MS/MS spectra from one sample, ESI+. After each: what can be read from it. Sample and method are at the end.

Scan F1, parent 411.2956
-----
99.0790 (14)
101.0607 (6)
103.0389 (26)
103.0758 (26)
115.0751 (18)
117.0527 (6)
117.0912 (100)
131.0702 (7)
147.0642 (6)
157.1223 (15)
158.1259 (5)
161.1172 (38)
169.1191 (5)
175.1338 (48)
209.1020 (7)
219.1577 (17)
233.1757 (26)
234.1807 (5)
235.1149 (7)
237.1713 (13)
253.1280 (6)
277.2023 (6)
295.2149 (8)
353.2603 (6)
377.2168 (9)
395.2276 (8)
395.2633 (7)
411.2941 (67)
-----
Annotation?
C20H43O8+; most likely C20H42O8 as [M+H]+. No structure assigned. Confidence 0.88. Eluted at 233 s.
Fragment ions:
  101.0607 = C5H9O2+
  103.0389 = C4H7O3+
  103.0758 = C5H11O2+
  115.0751 = C6H11O2+
  117.0912 = C6H13O2+
  131.0702 = C6H11O3+
  147.0642 = C6H11O4+
  157.1223 = C9H17O2+
  161.1172 = C8H17O3+
  175.1338 = C9H19O3+
  209.1020 = C8H17O6+
  219.1577 = C11H23O4+
  233.1757 = C12H25O4+
  253.1280 = C10H21O7+
  277.2023 = C14H29O5+
  395.2633 = C19H39O8+
  411.2941 = C20H43O8+ (precursor)

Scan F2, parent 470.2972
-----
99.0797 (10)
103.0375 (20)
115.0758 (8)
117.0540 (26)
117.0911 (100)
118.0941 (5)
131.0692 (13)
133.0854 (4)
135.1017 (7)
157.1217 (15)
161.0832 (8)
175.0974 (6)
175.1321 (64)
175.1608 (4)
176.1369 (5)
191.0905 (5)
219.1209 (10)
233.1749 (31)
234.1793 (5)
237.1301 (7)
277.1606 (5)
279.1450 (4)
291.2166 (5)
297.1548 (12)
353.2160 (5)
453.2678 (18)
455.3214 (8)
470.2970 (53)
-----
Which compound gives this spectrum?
C21H44NO10+; most likely C21H40O10 as [M+NH4]+. No structure assigned. This scan alone may not settle the call. Confidence 0.81. Eluted at 242 s.
Structure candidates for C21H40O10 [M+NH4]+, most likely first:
  C=CCOCC(C)OCC(C)OCCOCCOCCOCCOCCOCC(=O)O (in silico) (12%)
  something else (88%)
Fragment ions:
  99.0797 = C6H11O+
  115.0758 = C6H11O2+
  117.0540 = C5H9O3+
  117.0911 = C6H13O2+
  131.0692 = C6H11O3+
  133.0854 = C6H13O3+
  135.1017 = C6H15O3+
  157.1217 = C9H17O2+
  175.0974 = C8H15O4+
  175.1321 = C9H19O3+
  191.0905 = C8H15O5+
  219.1209 = C10H19O5+
  233.1749 = C12H25O4+
  279.1450 = C12H23O7+
  291.2166 = C15H31O5+
  297.1548 = C12H25O8+
  353.2160 = C16H33O8+
  453.2678 = C21H41O10+
  470.2970 = C21H44NO10+ (precursor)

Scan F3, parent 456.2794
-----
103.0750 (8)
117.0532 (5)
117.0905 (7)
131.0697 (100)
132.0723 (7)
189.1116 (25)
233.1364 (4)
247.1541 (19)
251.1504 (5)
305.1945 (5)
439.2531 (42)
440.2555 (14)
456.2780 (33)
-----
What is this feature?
C20H42NO10+; most likely C20H38O10 as [M+NH4]+. No structure assigned. Confidence 0.73. Eluted at 243 s.
Fragment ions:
  103.0750 = C5H11O2+
  117.0905 = C6H13O2+
  131.0697 = C6H11O3+
  189.1116 = C9H17O4+
  233.1364 = C11H21O5+
  247.1541 = C12H23O5+
  251.1504 = C11H23O6+
  305.1945 = C15H29O6+
  439.2531 = C20H39O10+
  456.2780 = C20H42NO10+ (precursor)

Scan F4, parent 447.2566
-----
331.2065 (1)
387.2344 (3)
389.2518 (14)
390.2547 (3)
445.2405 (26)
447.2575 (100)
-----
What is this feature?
Best ion formula, uncertain: C20H40NaO9+. This ion alone may not settle the call. Eluted at 245 s.

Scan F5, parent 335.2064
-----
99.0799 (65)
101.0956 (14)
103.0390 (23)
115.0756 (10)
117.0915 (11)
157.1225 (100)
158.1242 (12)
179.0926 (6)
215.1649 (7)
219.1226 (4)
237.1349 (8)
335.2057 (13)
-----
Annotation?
C16H31O7+; most likely C16H30O7 as [M+H]+. No structure assigned. Confidence 0.85. Eluted at 245 s.
Fragment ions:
  99.0799 = C6H11O+
  101.0956 = C6H13O+
  103.0390 = C4H7O3+
  115.0756 = C6H11O2+
  117.0915 = C6H13O2+
  157.1225 = C9H17O2+
  179.0926 = C7H15O5+
  215.1649 = C12H23O3+
  219.1226 = C10H19O5+
  237.1349 = C10H21O6+
  335.2057 = C16H31O7+ (precursor)

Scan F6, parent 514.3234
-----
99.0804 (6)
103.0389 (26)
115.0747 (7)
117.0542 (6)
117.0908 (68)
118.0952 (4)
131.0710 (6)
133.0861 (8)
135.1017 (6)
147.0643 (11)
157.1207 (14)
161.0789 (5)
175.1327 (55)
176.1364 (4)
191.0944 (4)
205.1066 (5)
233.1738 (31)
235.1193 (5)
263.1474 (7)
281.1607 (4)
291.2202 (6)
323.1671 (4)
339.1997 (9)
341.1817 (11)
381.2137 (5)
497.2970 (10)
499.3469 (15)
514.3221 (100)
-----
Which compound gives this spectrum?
Best ion formula, uncertain: C23H48NO11+. This ion alone may not settle the call. Confidence 0.53. Eluted at 246 s.
Fragment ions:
  99.0804 = C6H11O+
  103.0389 = C4H7O3+
  115.0747 = C6H11O2+
  117.0542 = C5H9O3+
  117.0908 = C6H13O2+
  131.0710 = C6H11O3+
  133.0861 = C6H13O3+
  135.1017 = C6H15O3+
  147.0643 = C6H11O4+
  175.1327 = C9H19O3+
  205.1066 = C9H17O5+
  233.1738 = C12H25O4+
  263.1474 = C12H23O6+
  281.1607 = C12H25O7+
  339.1997 = C15H31O8+
  341.1817 = C14H29O9+
  497.2970 = C23H45O11+
  514.3221 = C23H48NO11+ (precursor)

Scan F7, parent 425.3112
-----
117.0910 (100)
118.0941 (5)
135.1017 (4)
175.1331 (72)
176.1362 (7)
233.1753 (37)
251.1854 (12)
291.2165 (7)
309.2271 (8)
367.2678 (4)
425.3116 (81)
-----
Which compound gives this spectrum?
Tentatively PPG (7), CC(O)COC(C)COC(C)COC(C)COC(C)COC(C)COC(C)CO (C21H44O8, [M+H]+). Class: Organooxygen compounds. Confidence 0.67. Eluted at 251 s.
Structure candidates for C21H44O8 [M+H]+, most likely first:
  PPG (7), CC(O)COC(C)COC(C)COC(C)COC(C)COC(C)COC(C)CO (67%)
  CC(O)COCC(C)OCC(C)OCC(C)OCC(C)OCC(C)OCC(C)O (7%)
  OCCCOCCCOCCCOCCCOCCCOCCCOCCCO (6%)
  something else (20%)
Fragment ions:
  117.0910 = C6H13O2+
  135.1017 = C6H15O3+
  175.1331 = C9H19O3+
  233.1753 = C12H25O4+
  251.1854 = C12H27O5+
  291.2165 = C15H31O5+
  309.2271 = C15H33O6+
  367.2678 = C18H39O7+
  425.3116 = C21H45O8+ (precursor)

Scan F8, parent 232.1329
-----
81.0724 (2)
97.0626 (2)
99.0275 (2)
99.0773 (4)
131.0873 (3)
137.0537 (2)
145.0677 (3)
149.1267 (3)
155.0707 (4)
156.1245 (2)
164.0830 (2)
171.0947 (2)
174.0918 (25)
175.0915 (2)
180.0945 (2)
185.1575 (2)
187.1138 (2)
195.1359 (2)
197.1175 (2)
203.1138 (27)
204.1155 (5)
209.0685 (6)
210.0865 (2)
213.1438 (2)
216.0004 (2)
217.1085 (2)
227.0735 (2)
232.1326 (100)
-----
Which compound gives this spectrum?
C14H18NO2+; most likely C14H17NO2 as [M+H]+. No structure assigned. Eluted at 253 s.

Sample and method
MS platform: maXis
Study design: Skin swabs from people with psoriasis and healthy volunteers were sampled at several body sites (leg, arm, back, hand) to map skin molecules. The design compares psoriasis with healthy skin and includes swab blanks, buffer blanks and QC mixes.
Run type: blank
Project: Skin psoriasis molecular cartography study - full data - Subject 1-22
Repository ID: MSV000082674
